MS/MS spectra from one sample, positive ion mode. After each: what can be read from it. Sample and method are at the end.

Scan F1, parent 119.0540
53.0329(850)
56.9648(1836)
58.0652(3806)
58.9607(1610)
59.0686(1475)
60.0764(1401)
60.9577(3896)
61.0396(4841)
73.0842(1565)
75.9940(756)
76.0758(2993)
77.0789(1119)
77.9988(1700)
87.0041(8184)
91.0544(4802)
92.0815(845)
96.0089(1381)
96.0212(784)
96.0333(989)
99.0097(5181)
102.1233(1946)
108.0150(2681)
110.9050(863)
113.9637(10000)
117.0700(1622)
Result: No annotation.

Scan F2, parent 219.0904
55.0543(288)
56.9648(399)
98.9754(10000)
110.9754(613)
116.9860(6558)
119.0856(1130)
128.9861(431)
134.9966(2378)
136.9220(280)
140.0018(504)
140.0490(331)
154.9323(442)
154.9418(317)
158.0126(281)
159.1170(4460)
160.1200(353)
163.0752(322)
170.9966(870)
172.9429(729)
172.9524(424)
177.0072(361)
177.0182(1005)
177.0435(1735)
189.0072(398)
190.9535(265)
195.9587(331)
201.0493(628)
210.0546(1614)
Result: Neutral losses: C3H6 to 177.0435.

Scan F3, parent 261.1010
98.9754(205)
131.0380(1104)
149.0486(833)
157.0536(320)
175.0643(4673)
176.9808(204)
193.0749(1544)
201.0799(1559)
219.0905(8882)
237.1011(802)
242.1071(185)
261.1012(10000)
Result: Neutral losses: C2H2O to 219.0905, C2H4O2 to 201.0799.

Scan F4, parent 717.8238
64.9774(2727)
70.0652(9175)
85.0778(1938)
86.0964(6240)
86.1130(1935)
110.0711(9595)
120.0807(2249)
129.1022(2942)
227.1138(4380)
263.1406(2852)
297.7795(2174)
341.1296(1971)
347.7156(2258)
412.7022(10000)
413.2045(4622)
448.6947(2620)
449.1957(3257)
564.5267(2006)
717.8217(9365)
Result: Fragments with one fitting formula: 129.1022 C6H13N2O+, 120.0807 C8H10N+, 110.0711 C5H8N3+, 86.0964 C5H12N+, 70.0652 C4H8N+.

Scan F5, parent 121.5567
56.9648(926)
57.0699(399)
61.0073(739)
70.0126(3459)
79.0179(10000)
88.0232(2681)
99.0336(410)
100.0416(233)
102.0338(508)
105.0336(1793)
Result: No confident match or formula.

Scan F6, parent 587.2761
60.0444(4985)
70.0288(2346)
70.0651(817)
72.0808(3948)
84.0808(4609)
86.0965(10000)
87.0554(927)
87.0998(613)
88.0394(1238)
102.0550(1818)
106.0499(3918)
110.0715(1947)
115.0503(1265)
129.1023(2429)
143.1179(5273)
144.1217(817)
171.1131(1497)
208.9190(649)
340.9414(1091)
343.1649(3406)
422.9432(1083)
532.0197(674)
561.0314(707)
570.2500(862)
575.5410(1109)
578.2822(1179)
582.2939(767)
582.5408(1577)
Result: Best ion formula, uncertain: C35H35N6O3+. Confidence 0.54.
Peaks: m/z 570.2500 C35H32N5O3+ loss of NH3; m/z 343.1649 C17H21N5O3+•; m/z 171.1131 C8H15N2O2+; m/z 143.1179 C7H15N2O+; m/z 129.1023 C6H13N2O+; m/z 115.0503 C4H7N2O2+; m/z 110.0715 C5H8N3+; m/z 106.0499 C3H8NO3+; m/z 102.0550 C4H8NO2+; m/z 88.0394 C3H6NO2+; m/z 87.0554 C3H7N2O+; m/z 86.0965 C5H12N+; m/z 84.0808 C5H10N+; m/z 72.0808 C4H10N+; m/z 70.0651 C4H8N+; m/z 70.0288 C3H4NO+; m/z 60.0444 C2H6NO+

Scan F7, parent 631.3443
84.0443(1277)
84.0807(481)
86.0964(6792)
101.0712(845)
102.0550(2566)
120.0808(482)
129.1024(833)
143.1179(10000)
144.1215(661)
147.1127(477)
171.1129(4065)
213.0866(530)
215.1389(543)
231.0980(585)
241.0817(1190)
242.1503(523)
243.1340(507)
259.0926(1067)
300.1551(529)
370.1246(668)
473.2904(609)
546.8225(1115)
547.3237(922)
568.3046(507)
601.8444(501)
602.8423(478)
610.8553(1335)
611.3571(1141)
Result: Best ion formula, uncertain: C29H48N6NaO8+. The call may need more than this one scan. Confidence 0.51.
Peaks: m/z 547.3237 C27H43N6O6+ loss of C2H5NaO2; m/z 370.1246 C15H20N3O8+; m/z 300.1551 C13H22N3O5+; m/z 259.0926 C10H15N2O6+; m/z 242.1503 C11H20N3O3+; m/z 231.0980 C9H15N2O5+; m/z 215.1389 C10H19N2O3+; m/z 171.1129 C8H15N2O2+; m/z 147.1127 C6H15N2O2+; m/z 143.1179 C7H15N2O+; m/z 129.1024 C6H13N2O+; m/z 120.0808 C8H10N+; m/z 102.0550 C4H8NO2+; m/z 101.0712 C4H9N2O+; m/z 86.0964 C5H12N+; m/z 84.0807 C5H10N+; m/z 84.0443 C4H6NO+

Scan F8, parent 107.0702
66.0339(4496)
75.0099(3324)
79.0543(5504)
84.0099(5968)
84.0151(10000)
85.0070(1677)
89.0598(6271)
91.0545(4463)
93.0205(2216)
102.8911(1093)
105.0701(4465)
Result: C4H11O3+; most likely C4H10O3 as [M+H]+. No structure assigned. Some main peaks are unassigned, so the spectrum may be mixed.
